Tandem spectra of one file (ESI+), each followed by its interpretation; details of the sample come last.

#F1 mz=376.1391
strong (>30%): 300.123 [C17H18NO4+ loss of C2H4O3] 226.086 [C14H12NO2+ loss of C5H10O5] 198.091 [C13H12NO+ loss of C6H10O6]
medium (5-30%): 332.147 254.081 [C15H12NO3+ loss of C4H10O4] 227.091 226.107 [C11H16NO4+ loss of C8H6O3] 149.060 [C9H9O2+]
weak (<5%): 214.087 [C13H12NO2+ loss of C6H10O5]
ID: C19H22NO7+; most likely C19H21NO7 as [M+H]+. No structure assigned. RT = 2.7 min

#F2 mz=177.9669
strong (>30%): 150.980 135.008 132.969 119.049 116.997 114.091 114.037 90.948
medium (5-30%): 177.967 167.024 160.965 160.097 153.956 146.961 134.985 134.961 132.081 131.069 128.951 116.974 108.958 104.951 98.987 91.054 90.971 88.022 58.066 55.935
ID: Likely inorganic or metal-containing ion. RT = 2.4 min

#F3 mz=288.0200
strong (>30%): 156.011 [C6H6NO2S+ loss of C4H5ClN2O] 108.044 [C6H6NO+ loss of C4H5ClN2O2S]
medium (5-30%): 158.007 157.015 110.060 [C6H8NO+ loss of C4H3ClN2O2S] 92.049 [C6H6N+ loss of C4H5ClN2O3S]
weak (<5%): 132.014 109.048 68.050 [C4H6N+]
ID: Tentatively Cc1onc(NS(=O)(=O)c2ccc(N)cc2)c1Cl (C10H10ClN3O3S, [M+H]+). RT = 2.8 min.
Chance of each structure for C10H10ClN3O3S [M+H]+: Cc1onc(NS(=O)(=O)c2ccc(N)cc2)c1Cl: 0.67 | none of these: 0.33

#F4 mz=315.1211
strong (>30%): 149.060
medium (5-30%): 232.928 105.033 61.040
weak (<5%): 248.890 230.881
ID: Tentative formulas, best first: C18H19O5+ (45% of fragment height). RT = 2.7 min

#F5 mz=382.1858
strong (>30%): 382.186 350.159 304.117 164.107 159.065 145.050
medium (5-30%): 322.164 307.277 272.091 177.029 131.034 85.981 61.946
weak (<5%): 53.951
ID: Mass differences fit CH4O to 350.159, C2H4O2 to 322.164. Small ions: 164.107 C10H14NO+. RT = 2.6 min

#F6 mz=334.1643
strong (>30%): 334.164 [C18H24NO5+ precursor] 275.152 [C16H21NO3+•] 250.938 232.927 229.109 [C14H15NO2+•] 201.114 [C13H15NO+•]
medium (5-30%): 317.239 302.138 [C17H20NO4+ loss of CH4O] 256.097 [C15H14NO3+ loss of C3H10O2] 230.113 88.121 81.887
ID: Best ion formula, uncertain: C18H24NO5+. RT = 2.6 min

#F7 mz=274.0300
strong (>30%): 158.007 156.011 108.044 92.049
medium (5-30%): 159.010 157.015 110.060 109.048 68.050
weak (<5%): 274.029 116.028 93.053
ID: Small ions: 68.050 C4H6N+. RT = 2.4 min

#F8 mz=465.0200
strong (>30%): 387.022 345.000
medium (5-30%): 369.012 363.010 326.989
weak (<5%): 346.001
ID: Tentative formulas, best first: C13H15N4O11P2+ (91% of fragment height). RT = 2.5 min

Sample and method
Acquired on: Q Exactive
Preparation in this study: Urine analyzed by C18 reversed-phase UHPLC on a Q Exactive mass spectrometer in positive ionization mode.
Run type: standard
Material: standard mix
Method: C18 RP-UHPLC positive mode, Q Exactive
Data set: SEED Grants - - Urine
